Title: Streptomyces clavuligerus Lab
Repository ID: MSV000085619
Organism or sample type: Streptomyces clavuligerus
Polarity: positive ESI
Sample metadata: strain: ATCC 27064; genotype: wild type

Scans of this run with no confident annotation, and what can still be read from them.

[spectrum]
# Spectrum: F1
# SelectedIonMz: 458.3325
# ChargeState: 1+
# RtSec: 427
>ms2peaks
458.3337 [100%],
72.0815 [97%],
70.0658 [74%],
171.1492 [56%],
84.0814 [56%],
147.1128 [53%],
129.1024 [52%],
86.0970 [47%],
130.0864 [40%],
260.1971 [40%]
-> C22H44N5O5+; most likely C22H43N5O5 as [M+H]+. No structure assigned. Class: Polypeptides. Estimated probability 0.90.
Possible structures for C22H43N5O5 [M+H]+ (probability): CC(C)CC(NC(=O)C(NC(=O)C(N)C(C)C)C(C)C)C(=O)NC(CCCCN)C(=O)O (in silico) 0.08; CCC(C)C(NC(=O)C(NC(=O)C(N)C(C)C)C(C)C)C(=O)NC(CCCCN)C(=O)O (in silico) 0.03; not listed 0.89
Peak formulas, by exact mass: m/z 458.3337 precursor; m/z 260.1971 C12H26N3O3+ (loss of C10H18N2O2); m/z 171.1492 C9H19N2O+; m/z 147.1128 C6H15N2O2+; m/z 130.0864 C6H12NO2+; m/z 129.1024 C6H13N2O+; m/z 86.0970 C5H12N+; m/z 84.0814 C5H10N+; m/z 72.0815 C4H10N+; m/z 70.0658 C4H8N+

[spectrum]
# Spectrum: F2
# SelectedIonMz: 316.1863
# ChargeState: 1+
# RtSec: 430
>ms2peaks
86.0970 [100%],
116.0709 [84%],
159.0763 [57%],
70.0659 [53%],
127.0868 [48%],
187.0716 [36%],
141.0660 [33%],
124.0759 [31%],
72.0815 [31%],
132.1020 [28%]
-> C14H26N3O5+; most likely C14H25N3O5 as [M+H]+. No structure assigned. Estimated probability 0.77.
Peak formulas, by exact mass: m/z 187.0716 C7H11N2O4+ (loss of C7H15NO); m/z 159.0763 C6H11N2O3+ (loss of C8H15NO2); m/z 141.0660 C6H9N2O2+ (loss of C8H17NO3); m/z 132.1020 C6H14NO2+ (loss of C8H12N2O3); m/z 127.0868 C6H11N2O+ (loss of C8H15NO4); m/z 124.0759 C7H10NO+ (loss of C7H16N2O4); m/z 116.0709 C5H10NO2+; m/z 86.0970 C5H12N+; m/z 72.0815 C4H10N+; m/z 70.0659 C4H8N+

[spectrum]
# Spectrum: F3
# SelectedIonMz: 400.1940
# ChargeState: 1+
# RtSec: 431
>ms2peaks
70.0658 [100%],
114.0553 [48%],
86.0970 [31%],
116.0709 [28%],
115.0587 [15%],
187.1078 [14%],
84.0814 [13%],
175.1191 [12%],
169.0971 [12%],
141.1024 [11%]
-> By mass alone: 169.0971 C8H13N2O2+, 141.1024 C7H13N2O+, 116.0709 C5H10NO2+, 114.0553 C5H8NO2+. No confident formula. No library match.

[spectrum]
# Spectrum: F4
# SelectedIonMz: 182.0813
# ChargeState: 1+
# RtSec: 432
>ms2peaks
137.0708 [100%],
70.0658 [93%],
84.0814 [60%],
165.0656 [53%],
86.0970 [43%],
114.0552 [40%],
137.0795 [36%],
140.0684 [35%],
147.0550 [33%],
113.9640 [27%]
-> C9H12NO3+; most likely C9H11NO3 as [M+H]+. No structure assigned. Some main peaks are unassigned, so the spectrum may be mixed.

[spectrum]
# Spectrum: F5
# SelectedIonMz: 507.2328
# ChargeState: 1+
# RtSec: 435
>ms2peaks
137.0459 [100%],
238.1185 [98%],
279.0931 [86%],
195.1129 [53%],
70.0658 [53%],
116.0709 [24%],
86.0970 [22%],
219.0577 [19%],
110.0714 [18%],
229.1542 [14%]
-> By mass alone: 137.0459 C5H5N4O+, 116.0709 C5H10NO2+, 110.0714 C5H8N3+, 86.0970 C5H12N+. Often a marker: 110.0714 (histidine immonium), 86.0970 (leucine or isoleucine immonium); isomers are possible. No confident formula. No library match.

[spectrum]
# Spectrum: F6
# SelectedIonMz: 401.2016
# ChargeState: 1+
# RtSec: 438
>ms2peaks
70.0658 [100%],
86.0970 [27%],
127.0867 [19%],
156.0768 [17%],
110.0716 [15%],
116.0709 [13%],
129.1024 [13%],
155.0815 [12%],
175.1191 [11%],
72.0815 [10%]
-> By mass alone: 156.0768 C6H10N3O2+, 155.0815 C7H11N2O2+, 129.1024 C6H13N2O+, 127.0867 C6H11N2O+, 116.0709 C5H10NO2+, 110.0716 C5H8N3+, 86.0970 C5H12N+. Often a marker: 86.0970 (leucine or isoleucine immonium); isomers are possible. No confident formula. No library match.

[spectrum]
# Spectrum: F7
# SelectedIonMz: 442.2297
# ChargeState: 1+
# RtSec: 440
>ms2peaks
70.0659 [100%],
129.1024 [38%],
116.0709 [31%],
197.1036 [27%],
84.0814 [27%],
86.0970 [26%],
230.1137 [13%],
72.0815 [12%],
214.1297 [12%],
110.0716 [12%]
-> By mass alone: 129.1024 C6H13N2O+, 116.0709 C5H10NO2+, 110.0716 C5H8N3+. No confident formula. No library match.

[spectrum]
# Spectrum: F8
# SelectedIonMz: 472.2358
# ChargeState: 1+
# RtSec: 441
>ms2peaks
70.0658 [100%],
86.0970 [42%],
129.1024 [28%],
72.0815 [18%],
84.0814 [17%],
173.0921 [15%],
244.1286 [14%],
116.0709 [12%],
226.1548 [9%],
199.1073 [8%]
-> By mass alone: 173.0921 C7H13N2O3+, 129.1024 C6H13N2O+, 116.0709 C5H10NO2+, 86.0970 C5H12N+, 84.0814 C5H10N+. Often a marker: 86.0970 (leucine or isoleucine immonium), 84.0814 (lysine or pipecolate immonium); isomers are possible. No confident formula. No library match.

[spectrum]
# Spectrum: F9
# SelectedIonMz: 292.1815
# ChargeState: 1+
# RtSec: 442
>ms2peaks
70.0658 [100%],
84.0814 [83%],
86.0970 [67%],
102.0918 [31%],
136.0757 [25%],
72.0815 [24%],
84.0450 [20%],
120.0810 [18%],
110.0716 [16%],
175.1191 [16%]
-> By mass alone: 120.0810 C8H10N+, 110.0716 C5H8N3+, 86.0970 C5H12N+, 84.0814 C5H10N+, 84.0450 C4H6NO+. Often a marker: 120.0810 (phenylalanine immonium), 110.0716 (histidine immonium), 86.0970 (leucine or isoleucine immonium); isomers are possible. No confident formula. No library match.

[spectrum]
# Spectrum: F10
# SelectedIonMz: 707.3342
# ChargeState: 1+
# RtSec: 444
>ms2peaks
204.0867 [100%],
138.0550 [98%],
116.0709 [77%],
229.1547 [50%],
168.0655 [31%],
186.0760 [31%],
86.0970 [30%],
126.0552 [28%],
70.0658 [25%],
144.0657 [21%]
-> C30H51N4O15+; most likely C30H50N4O15 as [M+H]+. No structure assigned. Estimated probability 0.80.
Peak formulas, by exact mass: m/z 229.1547 C11H21N2O3+; m/z 204.0867 C8H14NO5+; m/z 186.0760 C8H12NO4+; m/z 168.0655 C8H10NO3+; m/z 144.0657 C6H10NO3+; m/z 138.0550 C7H8NO2+; m/z 126.0552 C6H8NO2+; m/z 116.0709 C5H10NO2+; m/z 86.0970 C5H12N+; m/z 70.0658 C4H8N+

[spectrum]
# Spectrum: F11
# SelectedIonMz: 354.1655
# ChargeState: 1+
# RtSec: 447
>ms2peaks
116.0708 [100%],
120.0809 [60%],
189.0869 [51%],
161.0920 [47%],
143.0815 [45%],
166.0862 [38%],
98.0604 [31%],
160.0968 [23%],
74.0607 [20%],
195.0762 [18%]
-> [M+H]+ of C16H23N3O6; probably Ser-Thr-Phe, CC(O)C(NC(=O)C(N)CO)C(=O)NC(Cc1ccccc1)C(=O)O or a near isomer. Estimated probability 0.71.
Possible structures for C16H23N3O6 [M+H]+ (probability): Ser-Thr-Phe, CC(O)C(NC(=O)C(N)CO)C(=O)NC(Cc1ccccc1)C(=O)O 0.71; not listed 0.29
Peak formulas, by exact mass: m/z 195.0762 C9H11N2O3+ (loss of C7H13NO3); m/z 189.0869 C7H13N2O4+ (loss of C9H11NO2); m/z 166.0862 C9H12NO2+ (loss of C7H12N2O4); m/z 161.0920 C6H13N2O3+ (loss of C10H11NO3); m/z 160.0968 C7H14NO3+ (loss of C9H10N2O3); m/z 143.0815 C6H11N2O2+; m/z 120.0809 C8H10N+; m/z 116.0708 C5H10NO2+; m/z 98.0604 C5H8NO+; m/z 74.0607 C3H8NO+

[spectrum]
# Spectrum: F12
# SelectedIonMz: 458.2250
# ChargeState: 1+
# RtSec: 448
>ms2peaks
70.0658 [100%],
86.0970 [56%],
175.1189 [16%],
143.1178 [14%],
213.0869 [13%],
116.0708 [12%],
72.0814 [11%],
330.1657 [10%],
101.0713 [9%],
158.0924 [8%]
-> By mass alone: 158.0924 C6H12N3O2+, 143.1178 C7H15N2O+, 116.0708 C5H10NO2+, 101.0713 C4H9N2O+, 86.0970 C5H12N+. Often a marker: 86.0970 (leucine or isoleucine immonium); isomers are possible. No confident formula. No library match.

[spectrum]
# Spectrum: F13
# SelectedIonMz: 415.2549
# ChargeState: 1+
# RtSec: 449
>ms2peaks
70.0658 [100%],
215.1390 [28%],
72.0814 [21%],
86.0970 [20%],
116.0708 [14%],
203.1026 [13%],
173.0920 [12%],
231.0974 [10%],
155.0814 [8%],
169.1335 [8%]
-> C19H35N4O6+; most likely C19H34N4O6 as [M+H]+. No structure assigned. Estimated probability 0.76.
Peak formulas, by exact mass: m/z 231.0974 C9H15N2O5+ (loss of C10H20N2O); m/z 215.1390 C10H19N2O3+; m/z 203.1026 C8H15N2O4+; m/z 173.0920 C7H13N2O3+; m/z 169.1335 C9H17N2O+; m/z 155.0814 C7H11N2O2+; m/z 116.0708 C5H10NO2+; m/z 86.0970 C5H12N+; m/z 72.0814 C4H10N+; m/z 70.0658 C4H8N+

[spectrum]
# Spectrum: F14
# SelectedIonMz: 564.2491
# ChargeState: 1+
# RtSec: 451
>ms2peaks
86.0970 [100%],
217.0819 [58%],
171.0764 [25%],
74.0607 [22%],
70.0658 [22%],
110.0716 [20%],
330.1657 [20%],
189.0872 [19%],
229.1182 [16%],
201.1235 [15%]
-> By mass alone: 171.0764 C7H11N2O3+, 110.0716 C5H8N3+, 86.0970 C5H12N+. Often a marker: 110.0716 (histidine immonium), 86.0970 (leucine or isoleucine immonium); isomers are possible. Formula candidates: C26H38N5O7S+ (score 0.09, explains 89%). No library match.

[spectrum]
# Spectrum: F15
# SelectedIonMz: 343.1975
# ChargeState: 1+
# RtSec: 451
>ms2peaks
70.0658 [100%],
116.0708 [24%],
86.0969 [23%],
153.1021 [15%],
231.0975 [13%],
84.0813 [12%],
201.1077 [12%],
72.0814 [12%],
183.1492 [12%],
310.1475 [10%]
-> C15H27N4O5+; most likely C15H26N4O5 as [M+H]+. No structure assigned. This scan alone may not settle the call. Estimated probability 0.91.
Peak formulas, by exact mass: m/z 231.0975 C9H15N2O5+ (loss of C6H12N2); m/z 183.1492 C10H19N2O+ (loss of C5H8N2O4); m/z 153.1021 C8H13N2O+ (loss of C7H14N2O4); m/z 116.0708 C5H10NO2+; m/z 86.0969 C5H12N+; m/z 84.0813 C5H10N+; m/z 72.0814 C4H10N+; m/z 70.0658 C4H8N+

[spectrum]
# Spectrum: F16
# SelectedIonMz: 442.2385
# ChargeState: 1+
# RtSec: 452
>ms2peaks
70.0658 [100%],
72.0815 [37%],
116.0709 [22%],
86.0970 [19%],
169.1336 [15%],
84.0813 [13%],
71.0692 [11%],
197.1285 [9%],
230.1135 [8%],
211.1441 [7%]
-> By mass alone: 169.1336 C9H17N2O+, 116.0709 C5H10NO2+, 86.0970 C5H12N+, 84.0813 C5H10N+. Often a marker: 86.0970 (leucine or isoleucine immonium); isomers are possible. No confident formula. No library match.

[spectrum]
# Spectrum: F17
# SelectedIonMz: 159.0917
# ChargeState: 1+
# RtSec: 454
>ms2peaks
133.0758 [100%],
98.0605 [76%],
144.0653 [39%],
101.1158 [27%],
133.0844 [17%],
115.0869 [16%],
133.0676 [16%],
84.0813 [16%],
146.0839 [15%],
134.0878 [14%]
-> Tentative composition C10H11N2+. Another ion of the same compound would help confirm this. Some main peaks are unassigned, so the spectrum may be mixed.

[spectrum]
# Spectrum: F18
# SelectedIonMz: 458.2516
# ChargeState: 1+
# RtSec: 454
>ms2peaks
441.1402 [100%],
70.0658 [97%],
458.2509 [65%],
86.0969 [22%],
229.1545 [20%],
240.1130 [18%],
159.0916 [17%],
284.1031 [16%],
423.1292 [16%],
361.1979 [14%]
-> By mass alone: 159.0916 C10H11N2+, 86.0969 C5H12N+. Often a marker: 159.0916 (tryptophan immonium), 86.0969 (leucine or isoleucine immonium); isomers are possible. No confident formula. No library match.

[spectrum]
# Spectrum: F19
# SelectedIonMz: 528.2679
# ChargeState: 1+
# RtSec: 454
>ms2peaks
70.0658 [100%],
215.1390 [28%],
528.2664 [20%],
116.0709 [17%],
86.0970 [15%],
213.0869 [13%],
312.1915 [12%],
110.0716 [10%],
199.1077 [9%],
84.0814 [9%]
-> By mass alone: 116.0709 C5H10NO2+, 110.0716 C5H8N3+, 86.0970 C5H12N+, 84.0814 C5H10N+. Often a marker: 86.0970 (leucine or isoleucine immonium); isomers are possible. No confident formula. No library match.

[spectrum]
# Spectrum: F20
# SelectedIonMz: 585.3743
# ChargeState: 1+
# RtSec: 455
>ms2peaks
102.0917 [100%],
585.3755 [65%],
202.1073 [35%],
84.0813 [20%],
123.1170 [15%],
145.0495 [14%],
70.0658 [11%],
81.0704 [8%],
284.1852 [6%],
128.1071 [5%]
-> Tentative composition C30H53N2O9+. Estimated probability 0.69.
Possible structures for C30H52N2O9 [M+H]+ (probability): CC1(C)CC(OC(=O)CCC(=O)OC2CC(C)(C)N(CCOC(=O)CCC(=O)O)C(C)(C)C2)CC(C)(C)N1CCO (in silico) 0.10; not listed 0.90
Peak formulas, by exact mass: m/z 585.3755 precursor; m/z 284.1852 C15H26NO4+; m/z 202.1073 C9H16NO4+; m/z 145.0495 C6H9O4+; m/z 128.1071 C7H14NO+; m/z 123.1170 C9H15+; m/z 102.0917 C5H12NO+; m/z 84.0813 C5H10N+; m/z 81.0704 C6H9+; m/z 70.0658 C4H8N+

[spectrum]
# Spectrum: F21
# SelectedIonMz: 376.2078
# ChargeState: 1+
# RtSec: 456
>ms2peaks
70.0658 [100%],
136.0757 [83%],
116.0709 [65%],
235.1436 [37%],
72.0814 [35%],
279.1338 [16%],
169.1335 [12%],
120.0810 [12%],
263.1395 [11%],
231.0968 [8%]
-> C16H30N3O7+; most likely C16H29N3O7 as [M+H]+. No structure assigned. This scan alone may not settle the call. Estimated probability 0.74.
Peak formulas, by exact mass: m/z 279.1338 C14H19N2O4+ (loss of C2H11NO3); m/z 263.1395 C14H19N2O3+ (loss of C2H11NO4); m/z 235.1436 C13H19N2O2+ (loss of C3H11NO5); m/z 231.0968 C9H15N2O5+ (loss of C7H15NO2); m/z 169.1335 C9H17N2O+; m/z 136.0757 C8H10NO+; m/z 120.0810 C8H10N+; m/z 116.0709 C5H10NO2+; m/z 72.0814 C4H10N+; m/z 70.0658 C4H8N+

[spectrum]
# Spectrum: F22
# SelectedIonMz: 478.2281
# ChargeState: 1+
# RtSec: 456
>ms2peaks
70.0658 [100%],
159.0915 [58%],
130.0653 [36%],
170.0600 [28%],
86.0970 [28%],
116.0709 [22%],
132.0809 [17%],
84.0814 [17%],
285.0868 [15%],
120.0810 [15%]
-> By mass alone: 159.0915 C10H11N2+, 132.0809 C9H10N+, 130.0653 C9H8N+, 120.0810 C8H10N+, 116.0709 C5H10NO2+, 86.0970 C5H12N+, 84.0814 C5H10N+. Often a marker: 159.0915 (tryptophan immonium), 130.0653 (indole methylene), 120.0810 (phenylalanine immonium); isomers are possible. No confident formula. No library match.

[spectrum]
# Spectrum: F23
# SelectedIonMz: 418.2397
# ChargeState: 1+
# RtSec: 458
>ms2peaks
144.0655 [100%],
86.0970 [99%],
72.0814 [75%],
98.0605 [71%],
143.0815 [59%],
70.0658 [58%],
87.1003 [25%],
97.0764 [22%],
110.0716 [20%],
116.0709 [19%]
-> By mass alone: 144.0655 C6H10NO3+, 143.0815 C6H11N2O2+, 116.0709 C5H10NO2+, 110.0716 C5H8N3+, 98.0605 C5H8NO+, 97.0764 C5H9N2+, 86.0970 C5H12N+. Often a marker: 110.0716 (histidine immonium), 86.0970 (leucine or isoleucine immonium); isomers are possible. No confident formula. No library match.

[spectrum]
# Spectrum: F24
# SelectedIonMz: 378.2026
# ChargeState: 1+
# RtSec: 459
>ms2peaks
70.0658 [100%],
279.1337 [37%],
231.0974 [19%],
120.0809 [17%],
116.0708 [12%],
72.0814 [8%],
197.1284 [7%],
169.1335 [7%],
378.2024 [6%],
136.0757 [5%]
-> Tentative composition C19H28N3O5+. This spectrum alone may not be enough to confirm it. Estimated probability 0.55.
Peak formulas, by exact mass: m/z 378.2024 precursor; m/z 279.1337 C14H19N2O4+ (loss of C5H9NO); m/z 231.0974 C9H15N2O5+ (loss of C10H13N); m/z 197.1284 C10H17N2O2+ (loss of C9H11NO3); m/z 169.1335 C9H17N2O+; m/z 136.0757 C8H10NO+; m/z 120.0809 C8H10N+; m/z 116.0708 C5H10NO2+; m/z 72.0814 C4H10N+; m/z 70.0658 C4H8N+

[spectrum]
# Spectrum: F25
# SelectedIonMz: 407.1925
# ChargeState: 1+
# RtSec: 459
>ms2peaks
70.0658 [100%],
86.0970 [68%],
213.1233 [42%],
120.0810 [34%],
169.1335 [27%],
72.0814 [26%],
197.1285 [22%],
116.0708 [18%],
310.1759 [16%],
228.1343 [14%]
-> Tentative composition C19H27N4O6+. This spectrum alone may not be enough to confirm it. Estimated probability 0.61.
Possible structures for C19H26N4O6 [M+H]+ (probability): Pro-Gln-Tyr, NC(=O)CCC(NC(=O)C1CCCN1)C(=O)NC(Cc1ccc(O)cc1)C(=O)O 0.39; not listed 0.61
Peak formulas, by exact mass: m/z 310.1759 C15H24N3O4+ (loss of C4H3NO2); m/z 228.1343 C10H18N3O3+ (loss of C9H9NO3); m/z 213.1233 C10H17N2O3+ (loss of C9H10N2O3); m/z 197.1285 C10H17N2O2+; m/z 169.1335 C9H17N2O+; m/z 120.0810 C8H10N+; m/z 116.0708 C5H10NO2+; m/z 86.0970 C5H12N+; m/z 72.0814 C4H10N+; m/z 70.0658 C4H8N+

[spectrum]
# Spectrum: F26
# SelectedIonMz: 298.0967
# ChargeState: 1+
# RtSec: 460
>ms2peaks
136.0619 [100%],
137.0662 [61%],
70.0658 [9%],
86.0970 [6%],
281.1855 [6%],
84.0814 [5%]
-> [M+H]+ of C11H15N5O3S, probably 5'-methylthioadenosine, CSCC1OC(n2cnc3c(N)ncnc32)C(O)C1O. Class: 5'-deoxyribonucleosides. Estimated probability 0.78.
Possible structures for C11H15N5O3S [M+H]+ (probability): 5'-methylthioadenosine, CSCC1OC(n2cnc3c(N)ncnc32)C(O)C1O 0.78; CSCC1OCC(O)(n2cnc3c(N)ncnc32)C1O 0.03; not listed 0.19
Peak formulas, by exact mass: m/z 136.0619 C5H6N5+ protonated adenine; m/z 86.0970 C5H12N+; m/z 84.0814 C5H10N+; m/z 70.0658 C4H8N+

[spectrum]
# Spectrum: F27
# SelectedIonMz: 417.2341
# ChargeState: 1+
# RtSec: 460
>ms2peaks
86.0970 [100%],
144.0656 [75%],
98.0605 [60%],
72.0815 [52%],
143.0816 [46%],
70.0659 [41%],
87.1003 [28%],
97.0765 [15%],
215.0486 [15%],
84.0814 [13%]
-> C18H33N4O7+; most likely C18H32N4O7 as [M+H]+. No structure assigned. This scan alone may not settle the call. Estimated probability 0.93.
Peak formulas, by exact mass: m/z 144.0656 C6H10NO3+; m/z 143.0816 C6H11N2O2+; m/z 98.0605 C5H8NO+; m/z 97.0765 C5H9N2+; m/z 86.0970 C5H12N+; m/z 84.0814 C5H10N+; m/z 72.0815 C4H10N+; m/z 70.0659 C4H8N+

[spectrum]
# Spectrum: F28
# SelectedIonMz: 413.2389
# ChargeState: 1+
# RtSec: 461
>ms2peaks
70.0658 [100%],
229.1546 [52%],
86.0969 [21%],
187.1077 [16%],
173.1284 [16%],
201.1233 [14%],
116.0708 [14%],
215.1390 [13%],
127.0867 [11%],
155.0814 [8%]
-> C19H33N4O6+; most likely C19H32N4O6 as [M+H]+. No structure assigned. Class: Polypeptides. Estimated probability 0.78.
Peak formulas, by exact mass: m/z 229.1546 C11H21N2O3+ (loss of C8H12N2O3); m/z 215.1390 C10H19N2O3+ (loss of C9H14N2O3); m/z 201.1233 C9H17N2O3+; m/z 187.1077 C8H15N2O3+; m/z 173.1284 C8H17N2O2+; m/z 155.0814 C7H11N2O2+; m/z 127.0867 C6H11N2O+; m/z 116.0708 C5H10NO2+; m/z 86.0969 C5H12N+; m/z 70.0658 C4H8N+

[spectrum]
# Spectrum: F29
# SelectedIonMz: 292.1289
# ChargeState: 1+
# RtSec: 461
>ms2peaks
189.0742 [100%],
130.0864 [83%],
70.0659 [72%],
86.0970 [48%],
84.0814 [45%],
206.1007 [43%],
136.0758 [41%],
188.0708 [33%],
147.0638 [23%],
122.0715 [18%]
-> By mass alone: 136.0758 C8H10NO+, 130.0864 C6H12NO2+, 122.0715 C6H8N3+. Often a marker: 136.0758 (tyrosine immonium); isomers are possible. No confident formula. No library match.

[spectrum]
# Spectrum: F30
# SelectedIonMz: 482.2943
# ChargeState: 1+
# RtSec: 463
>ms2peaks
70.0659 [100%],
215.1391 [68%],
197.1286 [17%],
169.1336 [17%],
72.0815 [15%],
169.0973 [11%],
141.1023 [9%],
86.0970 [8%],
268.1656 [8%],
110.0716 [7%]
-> By mass alone: 169.1336 C9H17N2O+, 169.0973 C8H13N2O2+, 141.1023 C7H13N2O+, 110.0716 C5H8N3+. No confident formula. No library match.

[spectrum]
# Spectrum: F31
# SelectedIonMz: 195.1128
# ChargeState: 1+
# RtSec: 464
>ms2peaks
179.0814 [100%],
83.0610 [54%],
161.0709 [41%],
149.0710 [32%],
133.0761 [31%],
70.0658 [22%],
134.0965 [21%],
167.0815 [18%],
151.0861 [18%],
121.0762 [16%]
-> Tentative composition C10H15N2O2+. Estimated probability 0.81.
Peak formulas, by exact mass: m/z 179.0814 C9H11N2O2+ (loss of CH4); m/z 167.0815 C8H11N2O2+ (loss of C2H4); m/z 161.0709 C9H9N2O+ (loss of CH6O); m/z 151.0861 C8H11N2O+ (loss of C2H4O); m/z 149.0710 C8H9N2O+ (loss of C2H6O); m/z 134.0965 C9H12N+ (loss of CH3NO2); m/z 133.0761 C8H9N2+ (loss of C2H6O2); m/z 121.0762 C7H9N2+ (loss of C3H6O2); m/z 83.0610 C4H7N2+ (loss of C6H8O2); m/z 70.0658 C4H8N+ (loss of C6H7NO2)

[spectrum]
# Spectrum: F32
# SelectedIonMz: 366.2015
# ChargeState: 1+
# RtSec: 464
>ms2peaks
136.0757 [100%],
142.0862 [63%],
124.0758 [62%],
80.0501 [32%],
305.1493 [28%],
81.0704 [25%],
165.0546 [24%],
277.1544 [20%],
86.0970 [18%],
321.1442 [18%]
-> C18H28N3O5+; most likely C18H27N3O5 as [M+H]+. No structure assigned. Estimated probability 0.76.
Possible structures for C18H27N3O5 [M+H]+ (probability): Ala-Leu-Tyr, CC(C)CC(NC(=O)C(C)N)C(=O)NC(Cc1ccc(O)cc1)C(=O)O 0.08; Leu-Ala-Tyr, CC(C)CC(N)C(=O)NC(C)C(=O)NC(Cc1ccc(O)cc1)C(=O)O 0.05; Ile-Ala-Tyr, CCC(C)C(N)C(=O)NC(C)C(=O)NC(Cc1ccc(O)cc1)C(=O)O 0.05; not listed 0.82
Peak formulas, by exact mass: m/z 321.1442 C16H21N2O5+ (loss of C2H7N); m/z 305.1493 C16H21N2O4+ (loss of C2H7NO); m/z 277.1544 C15H21N2O3+ (loss of C3H7NO2); m/z 165.0546 C9H9O3+; m/z 142.0862 C7H12NO2+; m/z 136.0757 C8H10NO+; m/z 124.0758 C7H10NO+; m/z 86.0970 C5H12N+; m/z 81.0704 C6H9+; m/z 80.0501 C5H6N+

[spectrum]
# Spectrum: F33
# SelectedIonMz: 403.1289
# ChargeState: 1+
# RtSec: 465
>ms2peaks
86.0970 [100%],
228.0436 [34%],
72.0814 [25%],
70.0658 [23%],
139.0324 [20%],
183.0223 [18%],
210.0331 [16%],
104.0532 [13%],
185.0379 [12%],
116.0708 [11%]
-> By mass alone: 116.0708 C5H10NO2+, 86.0970 C5H12N+. Often a marker: 86.0970 (leucine or isoleucine immonium); isomers are possible. No confident formula. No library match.

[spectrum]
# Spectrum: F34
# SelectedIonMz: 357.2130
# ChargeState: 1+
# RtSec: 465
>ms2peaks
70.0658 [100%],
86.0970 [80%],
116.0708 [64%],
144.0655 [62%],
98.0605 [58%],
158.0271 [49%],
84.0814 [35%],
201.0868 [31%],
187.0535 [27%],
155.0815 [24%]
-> C16H29N4O5+; most likely C16H28N4O5 as [M+H]+. No structure assigned. Estimated probability 0.81.
Possible structures for C16H28N4O5 [M+H]+ (probability): Gln-Leu-Pro, CC(C)CC(NC(=O)C(N)CCC(N)=O)C(=O)N1CCCC1C(=O)O 0.08; Leu-Gln-Pro, CC(C)CC(N)C(=O)NC(CCC(N)=O)C(=O)N1CCCC1C(=O)O 0.08; Gln-Ile-Pro, CCC(C)C(NC(=O)C(N)CCC(N)=O)C(=O)N1CCCC1C(=O)O 0.05; Ile-Gln-Pro, CCC(C)C(N)C(=O)NC(CCC(N)=O)C(=O)N1CCCC1C(=O)O 0.05; not listed 0.74
Peak formulas, by exact mass: m/z 201.0868 C8H13N2O4+ (loss of C8H16N2O); m/z 155.0815 C7H11N2O2+; m/z 144.0655 C6H10NO3+; m/z 116.0708 C5H10NO2+; m/z 98.0605 C5H8NO+; m/z 86.0970 C5H12N+; m/z 84.0814 C5H10N+; m/z 70.0658 C4H8N+
